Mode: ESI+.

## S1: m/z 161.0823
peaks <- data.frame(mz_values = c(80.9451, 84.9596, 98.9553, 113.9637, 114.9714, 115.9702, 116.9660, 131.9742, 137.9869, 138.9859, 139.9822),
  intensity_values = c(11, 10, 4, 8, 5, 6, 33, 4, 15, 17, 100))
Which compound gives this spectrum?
Reads as inorganic or metal-containing ion. Retention 0.1 min.

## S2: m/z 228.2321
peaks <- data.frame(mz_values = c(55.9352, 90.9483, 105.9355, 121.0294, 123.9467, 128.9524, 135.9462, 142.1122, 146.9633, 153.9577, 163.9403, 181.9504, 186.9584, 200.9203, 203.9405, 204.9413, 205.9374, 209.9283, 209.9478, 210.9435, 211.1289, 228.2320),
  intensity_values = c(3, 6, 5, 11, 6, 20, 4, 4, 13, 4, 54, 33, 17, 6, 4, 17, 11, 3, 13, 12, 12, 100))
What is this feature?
Reads as inorganic or metal-containing ion. This scan alone may not settle the call. Retention 0.1 min.

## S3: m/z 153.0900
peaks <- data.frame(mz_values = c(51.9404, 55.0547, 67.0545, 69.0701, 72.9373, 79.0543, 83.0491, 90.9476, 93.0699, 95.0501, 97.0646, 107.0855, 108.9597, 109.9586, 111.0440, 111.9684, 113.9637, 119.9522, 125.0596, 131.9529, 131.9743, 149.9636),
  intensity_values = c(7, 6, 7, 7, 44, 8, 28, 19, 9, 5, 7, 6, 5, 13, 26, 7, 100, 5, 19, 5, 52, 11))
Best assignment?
Composition C9H13O2+; not identified further. This scan alone may not settle the call. Some main peaks are unassigned, so the spectrum may be mixed. Retention 0.1 min.

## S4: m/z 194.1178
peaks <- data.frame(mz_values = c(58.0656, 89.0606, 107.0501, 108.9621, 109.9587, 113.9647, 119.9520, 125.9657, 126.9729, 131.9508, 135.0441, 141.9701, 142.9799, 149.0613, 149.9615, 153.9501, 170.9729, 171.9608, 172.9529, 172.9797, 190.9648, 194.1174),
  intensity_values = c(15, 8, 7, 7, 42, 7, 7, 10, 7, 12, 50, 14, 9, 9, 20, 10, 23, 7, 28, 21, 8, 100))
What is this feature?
Tentative composition C11H16NO2+. Retention 0.1 min.

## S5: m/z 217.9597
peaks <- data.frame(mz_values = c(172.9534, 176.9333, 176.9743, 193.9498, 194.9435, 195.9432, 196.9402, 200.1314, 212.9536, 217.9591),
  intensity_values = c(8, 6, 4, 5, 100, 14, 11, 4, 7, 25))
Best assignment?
Reads as inorganic or metal-containing ion. Retention 0.1 min.

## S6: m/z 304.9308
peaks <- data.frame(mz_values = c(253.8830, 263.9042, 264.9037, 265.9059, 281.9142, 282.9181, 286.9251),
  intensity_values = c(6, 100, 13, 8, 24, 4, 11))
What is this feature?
Reads as inorganic or metal-containing ion. Retention 0.1 min.

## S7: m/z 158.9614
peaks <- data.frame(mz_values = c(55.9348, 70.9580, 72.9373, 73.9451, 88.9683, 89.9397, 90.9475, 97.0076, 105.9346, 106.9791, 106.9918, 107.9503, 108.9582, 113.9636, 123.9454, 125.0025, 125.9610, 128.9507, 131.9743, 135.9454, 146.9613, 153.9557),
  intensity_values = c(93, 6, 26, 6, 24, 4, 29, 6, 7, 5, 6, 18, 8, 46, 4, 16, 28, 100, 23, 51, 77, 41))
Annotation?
Reads as inorganic or metal-containing ion. Retention 0.1 min.

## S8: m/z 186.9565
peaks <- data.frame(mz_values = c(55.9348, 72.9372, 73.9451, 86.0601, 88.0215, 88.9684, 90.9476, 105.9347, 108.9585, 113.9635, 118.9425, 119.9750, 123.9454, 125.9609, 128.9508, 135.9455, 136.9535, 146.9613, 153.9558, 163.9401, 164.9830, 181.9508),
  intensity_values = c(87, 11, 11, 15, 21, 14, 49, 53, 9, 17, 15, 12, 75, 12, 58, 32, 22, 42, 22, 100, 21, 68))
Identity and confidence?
Reads as inorganic or metal-containing ion. Retention 0.1 min.

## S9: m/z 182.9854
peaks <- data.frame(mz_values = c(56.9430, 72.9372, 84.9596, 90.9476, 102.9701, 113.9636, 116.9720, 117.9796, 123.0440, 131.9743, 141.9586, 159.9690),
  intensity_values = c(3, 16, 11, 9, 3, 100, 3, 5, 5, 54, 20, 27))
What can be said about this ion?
Reads as inorganic or metal-containing ion. Retention 0.1 min.

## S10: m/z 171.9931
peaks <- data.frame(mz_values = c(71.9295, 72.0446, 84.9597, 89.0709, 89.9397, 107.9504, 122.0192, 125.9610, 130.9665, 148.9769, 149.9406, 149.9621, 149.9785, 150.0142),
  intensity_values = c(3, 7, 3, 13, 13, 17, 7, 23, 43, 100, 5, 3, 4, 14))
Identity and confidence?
Reads as inorganic or metal-containing ion. Retention 0.1 min.

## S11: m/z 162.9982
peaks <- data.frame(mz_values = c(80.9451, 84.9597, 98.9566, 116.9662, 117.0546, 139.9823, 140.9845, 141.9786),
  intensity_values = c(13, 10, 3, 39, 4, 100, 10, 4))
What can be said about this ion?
Reads as inorganic or metal-containing ion. Retention 0.1 min.

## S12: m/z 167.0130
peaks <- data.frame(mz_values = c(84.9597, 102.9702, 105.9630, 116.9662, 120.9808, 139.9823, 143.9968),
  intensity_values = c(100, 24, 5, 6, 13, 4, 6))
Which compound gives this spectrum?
Reads as inorganic or metal-containing ion. Retention 0.1 min.

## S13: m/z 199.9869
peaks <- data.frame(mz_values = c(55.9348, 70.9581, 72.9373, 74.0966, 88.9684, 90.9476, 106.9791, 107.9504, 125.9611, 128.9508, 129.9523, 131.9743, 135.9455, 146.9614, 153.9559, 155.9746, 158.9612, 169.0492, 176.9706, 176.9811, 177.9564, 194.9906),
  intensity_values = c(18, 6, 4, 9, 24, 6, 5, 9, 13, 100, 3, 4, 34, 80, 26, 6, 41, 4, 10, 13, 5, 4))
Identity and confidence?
Reads as inorganic or metal-containing ion. Retention 0.1 min.

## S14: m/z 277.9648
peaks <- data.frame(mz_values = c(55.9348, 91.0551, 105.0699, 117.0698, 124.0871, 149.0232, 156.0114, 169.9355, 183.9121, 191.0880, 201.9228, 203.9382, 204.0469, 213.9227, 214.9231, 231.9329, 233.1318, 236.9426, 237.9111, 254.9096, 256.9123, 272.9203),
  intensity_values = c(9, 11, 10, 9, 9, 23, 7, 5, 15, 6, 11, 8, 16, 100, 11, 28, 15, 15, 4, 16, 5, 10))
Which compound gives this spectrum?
Reads as inorganic or metal-containing ion. Retention 0.1 min.

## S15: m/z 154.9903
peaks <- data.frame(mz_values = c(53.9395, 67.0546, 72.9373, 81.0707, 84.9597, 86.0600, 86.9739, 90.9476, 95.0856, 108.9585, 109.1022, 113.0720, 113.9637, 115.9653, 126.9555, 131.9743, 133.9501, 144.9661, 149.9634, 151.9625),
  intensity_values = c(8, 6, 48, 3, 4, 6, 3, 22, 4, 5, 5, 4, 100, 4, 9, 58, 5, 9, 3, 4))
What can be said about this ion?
Reads as inorganic or metal-containing ion. Retention 0.1 min.

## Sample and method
Mass spectrometer: Q Exactive
Method: C18 RP-UHPLC, positive mode, Q Exactive
Run type: blank
Study: ONR HumanStudy
